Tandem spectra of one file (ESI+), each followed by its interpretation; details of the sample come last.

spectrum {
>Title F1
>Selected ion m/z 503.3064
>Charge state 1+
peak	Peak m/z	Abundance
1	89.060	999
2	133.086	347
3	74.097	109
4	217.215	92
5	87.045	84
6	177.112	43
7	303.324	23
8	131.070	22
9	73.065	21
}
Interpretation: [M+H]+ of C22H46O12, probably undecaethylene glycol, OCCOCCOCCOCCOCCOCCOCCOCCOCCOCCOCCO. Estimated probability 0.85. tR 3.6 min.
Fragment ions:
177.112 C8H17O4+ (piece *CCOCCOCCOCCO)
133.086 C6H13O3+ (piece *CCOCCOCCO)
89.060 C4H9O2+ (piece *CCOCCO)
87.045 C4H7O2+
Possible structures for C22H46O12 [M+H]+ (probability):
0.85 undecaethylene glycol, OCCOCCOCCOCCOCCOCCOCCOCCOCCOCCOCCO
0.15 none of these

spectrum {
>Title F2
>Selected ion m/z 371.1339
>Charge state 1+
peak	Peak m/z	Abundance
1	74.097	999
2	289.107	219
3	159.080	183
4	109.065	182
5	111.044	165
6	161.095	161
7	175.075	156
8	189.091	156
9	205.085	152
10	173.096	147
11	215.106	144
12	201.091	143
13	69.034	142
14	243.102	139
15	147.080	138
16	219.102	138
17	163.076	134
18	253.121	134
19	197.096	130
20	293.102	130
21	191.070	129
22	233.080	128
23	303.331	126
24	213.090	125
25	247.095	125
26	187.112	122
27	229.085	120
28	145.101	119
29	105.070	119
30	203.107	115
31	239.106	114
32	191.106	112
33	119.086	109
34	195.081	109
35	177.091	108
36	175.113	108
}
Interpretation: Tentative composition C17H23O9+. Estimated probability 0.81. tR 3.5 min.
Fragment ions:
293.102 C15H17O6+ loss of C2H6O3
243.102 C15H15O3+ loss of C2H8O6
219.102 C13H15O3+ loss of C4H8O6
203.107 C13H15O2+ loss of C4H8O7
201.091 C13H13O2+ loss of C4H10O7
197.096 C14H13O+ loss of C3H10O8
195.081 C14H11O+ loss of C3H12O8
191.106 C12H15O2+ loss of C5H8O7
189.091 C12H13O2+ loss of C5H10O7
187.112 C13H15O+ loss of C4H8O8
177.091 C11H13O2+ loss of C6H10O7
175.113 C12H15O+ loss of C5H8O8
173.096 C12H13O+ loss of C5H10O8
163.076 C10H11O2+
159.080 C11H11O+
147.080 C10H11O+
145.101 C11H13+
119.086 C9H11+
111.044 C6H7O2+
109.065 C7H9O+
105.070 C8H9+
69.034 C4H5O+

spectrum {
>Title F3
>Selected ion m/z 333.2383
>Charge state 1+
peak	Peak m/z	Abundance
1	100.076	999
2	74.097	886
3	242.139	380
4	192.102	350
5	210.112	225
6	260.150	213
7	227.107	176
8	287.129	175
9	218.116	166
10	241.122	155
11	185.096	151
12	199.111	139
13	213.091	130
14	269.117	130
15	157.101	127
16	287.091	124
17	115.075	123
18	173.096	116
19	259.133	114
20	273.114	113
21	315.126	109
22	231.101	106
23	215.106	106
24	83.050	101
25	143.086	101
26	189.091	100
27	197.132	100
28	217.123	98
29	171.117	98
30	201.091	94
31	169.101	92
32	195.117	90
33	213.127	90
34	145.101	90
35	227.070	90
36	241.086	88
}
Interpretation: Tentative composition C16H33N2O5+. Estimated probability 0.67. tR 3.5 min.
Fragment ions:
260.150 C12H22NO5+ loss of C4H11N
173.096 C12H13O+ loss of C4H20N2O4
171.117 C13H15+ loss of C3H18N2O5
169.101 C13H13+ loss of C3H20N2O5
157.101 C12H13+ loss of C4H20N2O5
145.101 C11H13+ loss of C5H20N2O5
143.086 C11H11+ loss of C5H22N2O5
115.075 C6H11O2+
100.076 C5H10NO+
83.050 C5H7O+
74.097 C4H12N+

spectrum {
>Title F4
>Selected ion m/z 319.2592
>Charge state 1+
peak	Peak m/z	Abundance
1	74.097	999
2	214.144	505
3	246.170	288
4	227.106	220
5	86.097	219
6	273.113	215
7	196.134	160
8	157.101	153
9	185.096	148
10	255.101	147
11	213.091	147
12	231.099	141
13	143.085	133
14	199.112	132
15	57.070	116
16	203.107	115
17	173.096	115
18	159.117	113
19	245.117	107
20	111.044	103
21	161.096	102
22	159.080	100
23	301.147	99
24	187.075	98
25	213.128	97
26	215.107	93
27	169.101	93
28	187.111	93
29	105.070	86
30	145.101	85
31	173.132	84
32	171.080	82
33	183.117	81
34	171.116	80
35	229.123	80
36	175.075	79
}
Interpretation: Tentative composition C16H35N2O4+. Estimated probability 0.67. tR 3.4 min.
Fragment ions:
246.170 C12H24NO4+ loss of C4H11N
173.132 C13H17+ loss of C3H18N2O4
173.096 C12H13O+ loss of C4H22N2O3
171.116 C13H15+ loss of C3H20N2O4
169.101 C13H13+ loss of C3H22N2O4
161.096 C11H13O+ loss of C5H22N2O3
159.117 C12H15+ loss of C4H20N2O4
159.080 C11H11O+ loss of C5H24N2O3
157.101 C12H13+ loss of C4H22N2O4
145.101 C11H13+ loss of C5H22N2O4
143.085 C11H11+ loss of C5H24N2O4
111.044 C6H7O2+
105.070 C8H9+
86.097 C5H12N+
74.097 C4H12N+
57.070 C4H9+

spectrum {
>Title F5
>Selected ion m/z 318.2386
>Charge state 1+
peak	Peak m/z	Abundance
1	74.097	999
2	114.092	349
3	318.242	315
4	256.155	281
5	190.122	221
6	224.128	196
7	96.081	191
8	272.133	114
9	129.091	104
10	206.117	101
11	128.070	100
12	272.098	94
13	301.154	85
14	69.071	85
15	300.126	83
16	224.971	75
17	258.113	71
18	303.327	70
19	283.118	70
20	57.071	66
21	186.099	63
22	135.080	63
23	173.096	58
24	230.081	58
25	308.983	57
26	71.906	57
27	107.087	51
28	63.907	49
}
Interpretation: Formula candidates: C15H32N3O4+, score 0.10. Low-mass fragments fit 114.092 C6H12NO+, 96.081 C6H10N+, 74.097 C4H12N+, 69.071 C5H9+, 57.071 C4H9+. tR 3.5 min.

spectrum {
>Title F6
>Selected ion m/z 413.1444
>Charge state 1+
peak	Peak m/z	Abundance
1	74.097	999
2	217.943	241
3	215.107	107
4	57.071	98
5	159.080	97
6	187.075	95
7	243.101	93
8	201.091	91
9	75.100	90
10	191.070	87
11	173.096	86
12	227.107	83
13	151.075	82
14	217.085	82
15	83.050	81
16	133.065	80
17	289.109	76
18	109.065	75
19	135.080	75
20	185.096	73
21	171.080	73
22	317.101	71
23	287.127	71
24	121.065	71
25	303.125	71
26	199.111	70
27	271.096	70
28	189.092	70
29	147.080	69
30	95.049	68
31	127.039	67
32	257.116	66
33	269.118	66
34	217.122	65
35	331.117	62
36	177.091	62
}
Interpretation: Tentative composition C19H25O10+. Some main peaks are unassigned, so the spectrum may be mixed. tR 3.5 min.

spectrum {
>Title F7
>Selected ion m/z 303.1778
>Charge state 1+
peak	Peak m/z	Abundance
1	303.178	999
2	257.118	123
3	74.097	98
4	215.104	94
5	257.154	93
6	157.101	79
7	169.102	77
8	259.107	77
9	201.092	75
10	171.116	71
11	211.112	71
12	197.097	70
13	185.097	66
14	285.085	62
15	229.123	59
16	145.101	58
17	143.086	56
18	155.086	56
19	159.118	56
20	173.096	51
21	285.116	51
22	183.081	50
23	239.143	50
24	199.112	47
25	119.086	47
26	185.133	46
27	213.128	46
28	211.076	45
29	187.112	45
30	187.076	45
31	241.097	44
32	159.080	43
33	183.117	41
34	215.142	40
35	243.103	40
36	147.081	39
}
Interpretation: Probably not a sample metabolite as such: calcium adduct ion, CaC13H31N2OS+. Estimated probability 0.52. tR 3.4 min.

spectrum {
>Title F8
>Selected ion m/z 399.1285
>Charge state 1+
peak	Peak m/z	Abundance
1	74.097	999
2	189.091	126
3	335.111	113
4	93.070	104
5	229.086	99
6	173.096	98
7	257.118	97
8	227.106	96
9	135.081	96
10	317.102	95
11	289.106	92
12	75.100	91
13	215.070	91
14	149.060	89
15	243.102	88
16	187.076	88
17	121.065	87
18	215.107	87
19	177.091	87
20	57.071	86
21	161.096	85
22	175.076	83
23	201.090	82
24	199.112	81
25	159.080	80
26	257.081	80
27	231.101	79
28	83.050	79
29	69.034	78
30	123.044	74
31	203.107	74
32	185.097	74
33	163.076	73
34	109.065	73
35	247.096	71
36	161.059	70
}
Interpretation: Composition C18H23O10+; not identified further. A better scan would help confirm this. Some main peaks are unassigned, so the spectrum may be mixed. tR 3.5 min.

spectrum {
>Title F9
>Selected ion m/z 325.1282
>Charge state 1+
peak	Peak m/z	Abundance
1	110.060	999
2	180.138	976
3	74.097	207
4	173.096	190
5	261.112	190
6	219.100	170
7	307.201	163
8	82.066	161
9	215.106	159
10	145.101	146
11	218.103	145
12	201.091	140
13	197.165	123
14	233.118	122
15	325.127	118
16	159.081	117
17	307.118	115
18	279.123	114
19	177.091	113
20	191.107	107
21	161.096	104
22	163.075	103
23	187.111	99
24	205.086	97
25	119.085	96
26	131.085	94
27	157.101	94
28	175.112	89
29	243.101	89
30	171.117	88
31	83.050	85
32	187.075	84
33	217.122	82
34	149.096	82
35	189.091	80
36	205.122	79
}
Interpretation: Likely formula C16H20O7 ([M+H]+, ion C16H21O7+). Some main peaks are unassigned, so the spectrum may be mixed. tR 3.6 min.

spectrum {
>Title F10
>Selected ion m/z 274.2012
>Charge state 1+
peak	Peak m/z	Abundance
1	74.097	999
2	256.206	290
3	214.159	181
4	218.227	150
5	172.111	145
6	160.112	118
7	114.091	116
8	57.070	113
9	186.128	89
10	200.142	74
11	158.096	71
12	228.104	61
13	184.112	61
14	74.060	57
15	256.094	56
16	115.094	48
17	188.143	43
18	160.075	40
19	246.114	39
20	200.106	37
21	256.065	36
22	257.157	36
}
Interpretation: Composition C14H28NO4+; not identified further. A better scan would help confirm this. Estimated probability 0.98. tR 3.6 min.
Fragment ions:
188.143 C13H18N+ loss of CH10O4
186.128 C13H16N+ loss of CH12O4
160.112 C11H14N+ loss of C3H14O4
158.096 C11H12N+ loss of C3H16O4
114.091 C6H12NO+ loss of C8H16O3
74.097 C4H12N+
74.060 C3H8NO+
57.070 C4H9+

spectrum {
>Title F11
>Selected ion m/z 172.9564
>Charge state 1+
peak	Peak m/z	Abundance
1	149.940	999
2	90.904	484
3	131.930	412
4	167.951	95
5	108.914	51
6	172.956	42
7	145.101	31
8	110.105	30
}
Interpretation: Likely inorganic or metal-containing ion. Estimated probability 0.80. tR 3.4 min.

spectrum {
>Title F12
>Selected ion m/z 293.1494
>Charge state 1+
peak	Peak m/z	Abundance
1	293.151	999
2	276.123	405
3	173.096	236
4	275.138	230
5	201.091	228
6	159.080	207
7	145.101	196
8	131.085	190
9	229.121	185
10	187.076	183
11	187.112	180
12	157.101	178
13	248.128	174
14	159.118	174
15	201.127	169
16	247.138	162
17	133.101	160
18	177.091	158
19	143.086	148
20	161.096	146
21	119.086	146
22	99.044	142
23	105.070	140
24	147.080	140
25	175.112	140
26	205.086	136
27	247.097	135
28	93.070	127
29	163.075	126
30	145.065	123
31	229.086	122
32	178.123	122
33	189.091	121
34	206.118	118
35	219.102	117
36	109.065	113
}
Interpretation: Tentative composition C15H21N2O4+. A better scan would help confirm this. Estimated probability 0.77. tR 3.6 min.
Fragment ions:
293.151 C15H21N2O4+ (precursor)
248.128 C14H18NO3+ loss of CH3NO
247.097 C14H15O4+ loss of CH6N2
229.086 C14H13O3+ loss of CH8N2O
219.102 C13H15O3+ loss of C2H6N2O
206.118 C12H16NO2+ loss of C3H5NO2
205.086 C12H13O3+ loss of C3H8N2O
201.127 C14H17O+ loss of CH4N2O3
201.091 C13H13O2+ loss of C2H8N2O2
189.091 C12H13O2+ loss of C3H8N2O2
187.112 C13H15O+ loss of C2H6N2O3
187.076 C12H11O2+ loss of C3H10N2O2
178.123 C11H16NO+ loss of C4H5NO3
177.091 C11H13O2+ loss of C4H8N2O2
175.112 C12H15O+ loss of C3H6N2O3
173.096 C12H13O+ loss of C3H8N2O3
163.075 C10H11O2+ loss of C5H10N2O2
161.096 C11H13O+ loss of C4H8N2O3
159.118 C12H15+ loss of C3H6N2O4
159.080 C11H11O+ loss of C4H10N2O3
157.101 C12H13+ loss of C3H8N2O4
147.080 C10H11O+ loss of C5H10N2O3
145.101 C11H13+ loss of C4H8N2O4
145.065 C10H9O+ loss of C5H12N2O3
143.086 C11H11+ loss of C4H10N2O4
133.101 C10H13+ loss of C5H8N2O4
131.085 C10H11+ loss of C5H10N2O4
119.086 C9H11+ loss of C6H10N2O4
109.065 C7H9O+ loss of C8H12N2O3
105.070 C8H9+ loss of C7H12N2O4
99.044 C5H7O2+ loss of C10H14N2O2
93.070 C7H9+

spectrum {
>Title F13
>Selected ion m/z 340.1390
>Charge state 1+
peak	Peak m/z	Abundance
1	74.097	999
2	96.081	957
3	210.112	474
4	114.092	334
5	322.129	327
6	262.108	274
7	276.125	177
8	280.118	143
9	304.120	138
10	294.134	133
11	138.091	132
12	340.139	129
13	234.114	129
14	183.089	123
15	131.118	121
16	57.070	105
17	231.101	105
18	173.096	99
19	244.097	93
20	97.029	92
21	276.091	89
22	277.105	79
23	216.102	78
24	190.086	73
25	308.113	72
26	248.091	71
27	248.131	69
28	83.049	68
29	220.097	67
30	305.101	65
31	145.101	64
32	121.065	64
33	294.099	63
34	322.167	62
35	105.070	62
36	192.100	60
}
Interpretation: Likely formula C16H21NO7 ([M+H]+, ion C16H22NO7+). Estimated probability 0.84. tR 3.4 min.
Fragment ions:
340.139 C16H22NO7+ (precursor)
322.129 C16H20NO6+ loss of H2O
308.113 C15H18NO6+ loss of CH4O
294.134 C15H20NO5+ loss of CH2O2
294.099 C14H16NO6+ loss of C2H6O
276.125 C15H18NO4+ loss of CH2O2 + H2O
262.108 C14H16NO4+ loss of C2H6O3
248.091 C13H14NO4+ loss of C3H8O3
244.097 C14H14NO3+ loss of C2H8O4
234.114 C13H16NO3+ loss of C3H6O4
220.097 C12H14NO3+ loss of C4H8O4
216.102 C13H14NO2+ loss of C3H8O5
210.112 C11H16NO3+ loss of C5H6O4
190.086 C11H12NO2+ loss of C5H10O5
183.089 C9H13NO3+•
173.096 C12H13O+ loss of C4H9NO6
145.101 C11H13+ loss of C5H9NO7
138.091 C8H12NO+
121.065 C8H9O+
114.092 C6H12NO+
105.070 C8H9+
97.029 C5H5O2+
96.081 C6H10N+
83.049 C5H7O+
74.097 C4H12N+
57.070 C4H9+

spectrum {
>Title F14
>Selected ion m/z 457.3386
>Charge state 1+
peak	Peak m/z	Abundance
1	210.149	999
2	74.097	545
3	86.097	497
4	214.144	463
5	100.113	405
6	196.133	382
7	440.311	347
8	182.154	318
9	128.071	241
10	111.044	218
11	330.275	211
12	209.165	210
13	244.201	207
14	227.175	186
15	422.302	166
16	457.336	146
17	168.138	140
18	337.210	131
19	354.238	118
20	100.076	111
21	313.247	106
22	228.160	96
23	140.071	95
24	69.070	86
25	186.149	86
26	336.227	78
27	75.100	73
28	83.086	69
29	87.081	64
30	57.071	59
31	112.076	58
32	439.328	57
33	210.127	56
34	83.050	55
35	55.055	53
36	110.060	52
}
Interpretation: Likely formula C23H44N4O5 ([M+H]+, ion C23H45N4O5+). Estimated probability 0.86. tR 3.5 min.
Fragment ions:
457.336 C23H45N4O5+ (precursor)
439.328 C23H43N4O4+ loss of H2O
422.302 C23H40N3O4+ loss of H2O + NH3
330.275 C17H36N3O3+ loss of C6H9NO2
228.160 C12H22NO3+
227.175 C12H23N2O2+
214.144 C11H20NO3+
210.149 C12H20NO2+
209.165 C12H21N2O+
196.133 C11H18NO2+
186.149 C10H20NO2+
182.154 C11H20NO+
168.138 C10H18NO+
140.071 C7H10NO2+
128.071 C6H10NO2+
112.076 C6H10NO+
111.044 C6H7O2+
110.060 C6H8NO+
100.113 C6H14N+
100.076 C5H10NO+
87.081 C5H11O+
86.097 C5H12N+
83.086 C6H11+
83.050 C5H7O+
74.097 C4H12N+
69.070 C5H9+
57.071 C4H9+
55.055 C4H7+

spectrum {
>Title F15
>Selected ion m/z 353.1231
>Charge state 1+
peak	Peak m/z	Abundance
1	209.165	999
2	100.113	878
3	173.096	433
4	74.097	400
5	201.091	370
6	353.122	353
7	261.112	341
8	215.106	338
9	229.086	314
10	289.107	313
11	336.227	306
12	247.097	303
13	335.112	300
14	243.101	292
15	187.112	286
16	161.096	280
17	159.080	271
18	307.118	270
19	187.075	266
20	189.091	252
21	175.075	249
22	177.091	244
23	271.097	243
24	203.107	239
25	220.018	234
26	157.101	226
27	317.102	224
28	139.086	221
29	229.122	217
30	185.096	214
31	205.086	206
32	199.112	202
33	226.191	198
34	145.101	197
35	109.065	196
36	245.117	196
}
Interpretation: Likely formula C17H20O8 ([M+H]+, ion C17H21O8+). Estimated probability 0.81. tR 3.5 min.
Fragment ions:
353.122 C17H21O8+ (precursor)
317.102 C17H17O6+ loss of 2 H2O
307.118 C16H19O6+ loss of CH2O2
289.107 C16H17O5+ loss of CH2O2 + H2O
271.097 C16H15O4+ loss of CH6O4
261.112 C15H17O4+ loss of C2H4O4
247.097 C14H15O4+ loss of C3H6O4
245.117 C15H17O3+ loss of C2H4O5
229.122 C15H17O2+ loss of C2H4O6
229.086 C14H13O3+ loss of C3H8O5
215.106 C14H15O2+ loss of C3H6O6
205.086 C12H13O3+ loss of C5H8O5
203.107 C13H15O2+ loss of C4H6O6
201.091 C13H13O2+ loss of C4H8O6
199.112 C14H15O+ loss of C3H6O7
189.091 C12H13O2+ loss of C5H8O6
187.112 C13H15O+ loss of C4H6O7
187.075 C12H11O2+ loss of C5H10O6
185.096 C13H13O+ loss of C4H8O7
177.091 C11H13O2+ loss of C6H8O6
175.075 C11H11O2+ loss of C6H10O6
173.096 C12H13O+ loss of C5H8O7
161.096 C11H13O+ loss of C6H8O7
157.101 C12H13+ loss of C5H8O8
145.101 C11H13+
109.065 C7H9O+

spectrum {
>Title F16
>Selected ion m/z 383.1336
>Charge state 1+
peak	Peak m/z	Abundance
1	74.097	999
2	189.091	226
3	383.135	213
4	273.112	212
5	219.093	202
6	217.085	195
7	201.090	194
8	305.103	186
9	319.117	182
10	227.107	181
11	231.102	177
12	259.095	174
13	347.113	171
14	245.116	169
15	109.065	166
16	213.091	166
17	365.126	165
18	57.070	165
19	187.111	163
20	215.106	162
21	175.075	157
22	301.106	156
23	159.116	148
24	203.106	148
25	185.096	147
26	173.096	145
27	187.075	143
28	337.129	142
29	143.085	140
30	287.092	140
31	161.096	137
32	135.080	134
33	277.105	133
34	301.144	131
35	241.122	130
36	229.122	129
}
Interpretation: Likely formula C18H22O9 ([M+H]+, ion C18H23O9+). Estimated probability 0.94. tR 3.6 min.
Fragment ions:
383.135 C18H23O9+ (precursor)
347.113 C18H19O7+ loss of 2 H2O
337.129 C17H21O7+ loss of CH2O2
319.117 C17H19O6+ loss of CH2O2 + H2O
305.103 C16H17O6+ loss of C2H6O3
287.092 C16H15O5+ loss of C2H8O4
241.122 C16H17O2+ loss of C2H6O7
231.102 C14H15O3+ loss of C4H8O6
227.107 C15H15O2+ loss of C3H8O7
215.106 C14H15O2+ loss of C4H8O7
213.091 C14H13O2+ loss of C4H10O7
189.091 C12H13O2+ loss of C6H10O7
187.075 C12H11O2+ loss of C6H12O7
185.096 C13H13O+ loss of C5H10O8
175.075 C11H11O2+
173.096 C12H13O+
159.116 C12H15+
143.085 C11H11+
135.080 C9H11O+
109.065 C7H9O+
57.070 C4H9+

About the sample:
Source given for the study: environmental samples
Instrument: Q Exactive
This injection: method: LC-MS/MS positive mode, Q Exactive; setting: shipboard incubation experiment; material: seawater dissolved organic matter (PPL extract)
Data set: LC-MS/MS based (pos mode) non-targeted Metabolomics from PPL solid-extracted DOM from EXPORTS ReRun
Keywords: dom, EXPORTS, Marine Metabolomics
